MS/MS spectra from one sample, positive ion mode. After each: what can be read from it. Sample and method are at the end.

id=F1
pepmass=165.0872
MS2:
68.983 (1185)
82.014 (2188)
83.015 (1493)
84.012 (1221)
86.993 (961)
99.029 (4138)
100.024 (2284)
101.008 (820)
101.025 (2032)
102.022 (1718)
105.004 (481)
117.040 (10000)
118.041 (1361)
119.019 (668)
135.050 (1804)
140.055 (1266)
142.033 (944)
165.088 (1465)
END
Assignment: Likely magnesium adduct ion: MgC7H13N2O+. Confidence 0.73. Observed at 453 s. Collision energy 40.

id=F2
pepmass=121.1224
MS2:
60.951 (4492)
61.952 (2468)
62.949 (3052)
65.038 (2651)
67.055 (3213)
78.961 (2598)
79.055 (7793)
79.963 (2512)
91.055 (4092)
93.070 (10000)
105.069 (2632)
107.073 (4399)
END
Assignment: Unknown. Observed at 454 s. Collision energy 40.

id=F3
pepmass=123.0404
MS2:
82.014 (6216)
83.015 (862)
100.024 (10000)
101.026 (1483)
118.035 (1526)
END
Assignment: Likely magnesium adduct ion: MgC4H7N2O+. Confidence 0.75. Observed at 454 s. Collision energy 40.

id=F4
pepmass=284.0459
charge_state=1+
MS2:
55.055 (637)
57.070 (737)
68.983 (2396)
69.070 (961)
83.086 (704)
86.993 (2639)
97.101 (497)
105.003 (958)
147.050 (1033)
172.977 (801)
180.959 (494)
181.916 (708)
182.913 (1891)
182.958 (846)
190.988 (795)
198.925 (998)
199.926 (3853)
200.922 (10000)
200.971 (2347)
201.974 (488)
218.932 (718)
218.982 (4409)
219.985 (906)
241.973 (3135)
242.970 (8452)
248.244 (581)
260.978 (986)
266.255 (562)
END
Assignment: Likely inorganic or metal-containing ion. Confidence 0.80. The spectrum may be mixed. Observed at 454 s. Collision energy 40.

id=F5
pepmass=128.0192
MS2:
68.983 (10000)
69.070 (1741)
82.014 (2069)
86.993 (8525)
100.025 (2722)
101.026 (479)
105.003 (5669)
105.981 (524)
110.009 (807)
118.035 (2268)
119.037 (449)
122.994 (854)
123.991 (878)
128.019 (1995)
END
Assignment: Likely magnesium adduct ion: MgC3H6NO3+. Confidence 0.82. Observed at 454 s. Collision energy 40.

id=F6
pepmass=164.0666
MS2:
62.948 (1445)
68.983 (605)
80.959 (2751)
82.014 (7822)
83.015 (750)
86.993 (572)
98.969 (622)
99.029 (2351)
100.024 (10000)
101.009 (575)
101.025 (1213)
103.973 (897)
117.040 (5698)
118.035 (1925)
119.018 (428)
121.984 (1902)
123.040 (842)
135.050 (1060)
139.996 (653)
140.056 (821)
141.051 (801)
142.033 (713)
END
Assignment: Likely magnesium adduct ion: MgC6H10N3O+. Confidence 0.72. Observed at 454 s. Collision energy 40.

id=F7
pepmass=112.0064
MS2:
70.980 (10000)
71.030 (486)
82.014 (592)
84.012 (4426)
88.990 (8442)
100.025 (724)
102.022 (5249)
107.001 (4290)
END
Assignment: Likely calcium adduct ion: CaC3H6NO+. Confidence 0.65. Observed at 454 s. Collision energy 40.

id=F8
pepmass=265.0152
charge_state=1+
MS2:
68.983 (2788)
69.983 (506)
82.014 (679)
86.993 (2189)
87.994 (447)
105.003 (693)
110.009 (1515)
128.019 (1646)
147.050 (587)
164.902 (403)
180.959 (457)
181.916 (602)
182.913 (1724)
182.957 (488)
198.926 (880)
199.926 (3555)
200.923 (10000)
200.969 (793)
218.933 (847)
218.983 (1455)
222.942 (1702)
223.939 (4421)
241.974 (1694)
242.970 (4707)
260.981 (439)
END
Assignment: Likely inorganic or metal-containing ion. Confidence 0.80. The spectrum may be mixed. Observed at 455 s. Collision energy 40.

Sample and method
Sample origin: Homo sapiens
Acquired on: Thermo Orbitrap Exploris 120
This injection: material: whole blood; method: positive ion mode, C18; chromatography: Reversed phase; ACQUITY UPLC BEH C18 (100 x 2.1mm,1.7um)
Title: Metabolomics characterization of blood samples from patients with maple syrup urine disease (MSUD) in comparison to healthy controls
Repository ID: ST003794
